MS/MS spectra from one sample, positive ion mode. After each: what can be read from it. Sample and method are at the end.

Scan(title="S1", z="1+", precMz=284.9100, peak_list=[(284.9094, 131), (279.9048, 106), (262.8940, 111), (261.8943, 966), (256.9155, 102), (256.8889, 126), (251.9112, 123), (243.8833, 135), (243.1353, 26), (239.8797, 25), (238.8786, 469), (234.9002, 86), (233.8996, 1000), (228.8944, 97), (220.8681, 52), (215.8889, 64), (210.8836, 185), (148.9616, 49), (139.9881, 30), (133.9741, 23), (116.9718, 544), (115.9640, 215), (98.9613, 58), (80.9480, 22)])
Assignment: Likely inorganic or metal-containing ion. Retention 9.0 min.

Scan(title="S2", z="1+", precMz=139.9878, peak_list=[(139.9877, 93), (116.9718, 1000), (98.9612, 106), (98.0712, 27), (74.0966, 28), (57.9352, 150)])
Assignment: Likely inorganic or metal-containing ion. Retention 9.0 min.

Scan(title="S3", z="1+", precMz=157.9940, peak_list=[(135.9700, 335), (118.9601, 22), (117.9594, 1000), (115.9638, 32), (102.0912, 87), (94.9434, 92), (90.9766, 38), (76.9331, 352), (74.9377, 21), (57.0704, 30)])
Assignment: Likely inorganic or metal-containing ion. Retention 9.1 min.

Scan(title="S4", z="1+", precMz=239.1487, peak_list=[(239.1509, 91, "C10H23O6+ (precursor)"), (198.9205, 41), (133.0858, 398, "C6H13O3+"), (97.1015, 49, "C7H13+"), (91.0542, 84, "C7H7+"), (90.9766, 161), (89.0597, 1000, "C4H9O2+")])
Assignment: Tentatively pentaethylene glycol, OCCOCCOCCOCCOCCO (C10H22O6, [M+H]+). Class: Organooxygen compounds. Retention 9.1 min.
Candidates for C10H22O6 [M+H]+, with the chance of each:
- pentaethylene glycol, OCCOCCOCCOCCOCCO, p=0.66
- something else, p=0.34

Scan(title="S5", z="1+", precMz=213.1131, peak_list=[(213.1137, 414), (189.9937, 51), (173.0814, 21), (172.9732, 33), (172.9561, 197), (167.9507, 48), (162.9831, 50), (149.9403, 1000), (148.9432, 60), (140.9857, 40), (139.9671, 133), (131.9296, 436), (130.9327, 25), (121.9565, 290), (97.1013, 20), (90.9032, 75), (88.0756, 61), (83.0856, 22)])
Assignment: Likely inorganic or metal-containing ion. A better scan would help confirm this. Retention 9.1 min.

Scan(title="S6", z="1+", precMz=254.2476, peak_list=[(254.2475, 1000, "C16H32NO+ (precursor)"), (213.1125, 133), (212.2375, 409, "C14H30N+"), (135.9699, 89), (129.9286, 83), (111.1166, 78, "C8H15+"), (97.1012, 111, "C7H13+"), (85.1011, 66, "C6H13+"), (83.0856, 309, "C6H11+"), (71.0859, 68, "C5H11+"), (69.0701, 336, "C5H9+"), (60.0445, 87, "C2H6NO+"), (57.0703, 82, "C4H9+"), (55.0547, 104, "C4H7+")])
Assignment: Likely formula C16H31NO ([M+H]+, ion C16H32NO+). Retention 9.1 min.

Scan(title="S7", z="1+", precMz=194.1200, peak_list=[(194.1168, 1000, "C11H16NO2+ (precursor)"), (176.0812, 31), (171.9919, 29), (153.1017, 32), (153.0766, 57), (153.0637, 45), (152.9949, 25), (152.1174, 43), (152.0823, 95), (148.9769, 162), (136.0867, 74), (136.0474, 31), (135.0914, 45), (135.0440, 595, "C8H7O2+"), (133.0854, 27), (130.9875, 32), (130.9769, 71), (130.9660, 81), (129.9948, 26), (129.9788, 105), (112.9667, 135), (111.9844, 59), (111.9682, 223), (89.0597, 154), (71.9405, 42), (70.9580, 29), (70.9420, 38), (58.0656, 153, "C3H8N+")])
Assignment: Likely formula C11H15NO2 ([M+H]+, ion C11H16NO2+). Retention 9.2 min.

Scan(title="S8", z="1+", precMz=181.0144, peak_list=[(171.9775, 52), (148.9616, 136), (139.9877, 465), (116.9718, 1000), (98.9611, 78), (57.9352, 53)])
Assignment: Likely inorganic or metal-containing ion. Retention 9.2 min.

Scan(title="S9", z="1+", precMz=230.1396, peak_list=[(230.1414, 1000, "C12H16N5+ (precursor)"), (214.0981, 23), (213.1139, 27, "C12H13N4+"), (212.1198, 20), (207.0417, 21), (190.1230, 29), (190.0970, 35), (190.0594, 22), (189.1141, 173, "C10H13N4+"), (188.9801, 19), (188.1189, 41, "C11H14N3+"), (172.0876, 32, "C10H10N3+"), (165.9635, 106), (149.0829, 98, "C7H9N4+"), (149.0718, 35), (148.0867, 215, "C8H10N3+"), (147.9528, 22), (147.0918, 20, "C9H11N2+"), (137.9671, 28), (136.9595, 35), (120.9648, 26), (119.9573, 30), (118.9494, 41), (107.0605, 30, "C6H7N2+"), (67.9710, 17), (58.0657, 25, "C3H8N+")])
Assignment: Ion formula C12H16N5+; adduct and structure open. A better scan would help confirm this. Retention 9.2 min.

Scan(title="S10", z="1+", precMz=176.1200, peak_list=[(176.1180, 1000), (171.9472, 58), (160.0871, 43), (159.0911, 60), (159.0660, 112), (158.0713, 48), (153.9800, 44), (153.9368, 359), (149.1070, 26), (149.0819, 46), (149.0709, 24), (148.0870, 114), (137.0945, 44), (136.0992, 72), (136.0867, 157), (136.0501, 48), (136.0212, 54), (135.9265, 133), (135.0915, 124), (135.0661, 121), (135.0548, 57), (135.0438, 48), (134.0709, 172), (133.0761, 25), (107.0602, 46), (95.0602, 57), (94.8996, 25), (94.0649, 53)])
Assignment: Best ion formula, uncertain: C10H14N3+. A better scan would help confirm this. Retention 9.2 min.

Scan(title="S11", z="1+", precMz=148.0869, peak_list=[(148.0867, 1000, "C8H10N3+ (precursor)"), (131.0603, 6, "C8H7N2+"), (126.0658, 9), (124.9680, 40), (123.9643, 56), (122.0713, 11, "C6H8N3+"), (121.0759, 42, "C7H9N2+"), (108.0556, 30, "C5H6N3+"), (107.0604, 53, "C6H7N2+"), (80.0496, 20, "C5H6N+"), (66.0341, 16, "C4H4N+"), (64.9275, 19)])
Assignment: Ion formula C8H10N3+; adduct and structure open. Retention 9.2 min.

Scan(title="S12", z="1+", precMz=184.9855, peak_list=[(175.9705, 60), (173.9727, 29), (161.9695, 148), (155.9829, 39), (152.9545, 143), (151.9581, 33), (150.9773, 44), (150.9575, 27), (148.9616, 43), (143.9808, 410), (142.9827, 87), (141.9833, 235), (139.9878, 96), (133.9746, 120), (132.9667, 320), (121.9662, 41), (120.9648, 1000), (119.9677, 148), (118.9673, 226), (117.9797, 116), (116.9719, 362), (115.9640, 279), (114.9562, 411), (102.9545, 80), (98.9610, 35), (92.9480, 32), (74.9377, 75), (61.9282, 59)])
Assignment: Likely inorganic or metal-containing ion. Retention 9.2 min.

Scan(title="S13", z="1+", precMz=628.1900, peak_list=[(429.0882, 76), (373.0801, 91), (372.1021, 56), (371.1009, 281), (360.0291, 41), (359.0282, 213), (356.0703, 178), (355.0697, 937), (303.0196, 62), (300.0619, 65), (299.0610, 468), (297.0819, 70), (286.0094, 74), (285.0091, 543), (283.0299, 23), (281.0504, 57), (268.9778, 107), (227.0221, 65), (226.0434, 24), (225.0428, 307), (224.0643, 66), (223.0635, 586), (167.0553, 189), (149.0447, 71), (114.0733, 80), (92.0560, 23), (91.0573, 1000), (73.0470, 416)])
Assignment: Likely siloxane background ion. Retention 9.2 min.

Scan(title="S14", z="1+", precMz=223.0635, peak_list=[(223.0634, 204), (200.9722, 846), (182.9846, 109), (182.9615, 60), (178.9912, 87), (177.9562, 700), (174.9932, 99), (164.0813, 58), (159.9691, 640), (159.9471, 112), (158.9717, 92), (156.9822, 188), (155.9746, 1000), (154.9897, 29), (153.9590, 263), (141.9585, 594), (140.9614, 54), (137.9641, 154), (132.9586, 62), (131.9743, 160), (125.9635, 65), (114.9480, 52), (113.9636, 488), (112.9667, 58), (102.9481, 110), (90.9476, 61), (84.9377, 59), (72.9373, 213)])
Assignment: Likely inorganic or metal-containing ion. Retention 9.2 min.

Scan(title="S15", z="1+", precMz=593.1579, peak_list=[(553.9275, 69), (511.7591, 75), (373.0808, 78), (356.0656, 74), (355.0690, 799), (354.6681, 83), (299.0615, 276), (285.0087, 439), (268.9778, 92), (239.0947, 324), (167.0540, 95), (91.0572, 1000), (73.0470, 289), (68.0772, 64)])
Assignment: Likely siloxane background ion. Retention 9.3 min.

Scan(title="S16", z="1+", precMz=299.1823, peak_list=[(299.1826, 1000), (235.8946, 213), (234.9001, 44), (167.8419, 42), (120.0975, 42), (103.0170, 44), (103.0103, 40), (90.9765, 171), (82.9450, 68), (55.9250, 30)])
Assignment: Likely inorganic or metal-containing ion. A better scan would help confirm this. Retention 9.3 min.

Scan(title="S17", z="1+", precMz=354.2841, peak_list=[(326.9087, 34), (308.8999, 276), (285.0092, 172), (258.8640, 61), (218.8681, 78), (139.0997, 30), (131.9741, 36), (127.9822, 34), (113.9634, 70), (103.0752, 1000, "C5H11O2+"), (91.0572, 379), (87.0440, 143, "C4H7O2+"), (77.8804, 28), (59.0494, 210, "C3H7O+")])
Assignment: Likely formula C17H36O6 ([M+NH4]+, ion C17H40NO6+). Class: Organooxygen compounds. Retention 9.3 min.
Candidates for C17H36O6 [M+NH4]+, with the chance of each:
- CCCCOCCOCCOCOCCOCCOCCCC, p=0.21
- CCCCCCOCCOCCOCCOCCOCCOC, p=0.07
- something else, p=0.72

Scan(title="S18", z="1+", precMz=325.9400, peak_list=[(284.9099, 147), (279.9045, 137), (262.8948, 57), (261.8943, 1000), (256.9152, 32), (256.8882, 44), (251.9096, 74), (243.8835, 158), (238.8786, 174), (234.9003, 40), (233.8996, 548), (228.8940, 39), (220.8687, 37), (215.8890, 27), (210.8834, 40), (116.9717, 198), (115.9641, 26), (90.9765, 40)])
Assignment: Likely inorganic or metal-containing ion. Retention 9.3 min.

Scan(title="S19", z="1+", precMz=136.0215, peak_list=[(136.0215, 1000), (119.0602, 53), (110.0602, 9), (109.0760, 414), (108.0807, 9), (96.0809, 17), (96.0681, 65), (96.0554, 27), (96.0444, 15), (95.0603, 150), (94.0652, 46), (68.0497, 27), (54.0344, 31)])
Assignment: Best ion formula, uncertain: C7H6NS+. This spectrum alone may not be enough to confirm it. Retention 9.3 min.

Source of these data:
Source given for the study: food fermentation metagenome
MS platform: Q Exactive
Study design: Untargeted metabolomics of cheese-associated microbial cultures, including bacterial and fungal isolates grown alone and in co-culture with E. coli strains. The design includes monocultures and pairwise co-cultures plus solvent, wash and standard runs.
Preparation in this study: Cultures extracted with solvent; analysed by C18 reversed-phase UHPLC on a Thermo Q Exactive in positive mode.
Method: C18 RP-UHPLC positive, Q Exactive
Data set: cheese cultures - Jan 2018
Accession: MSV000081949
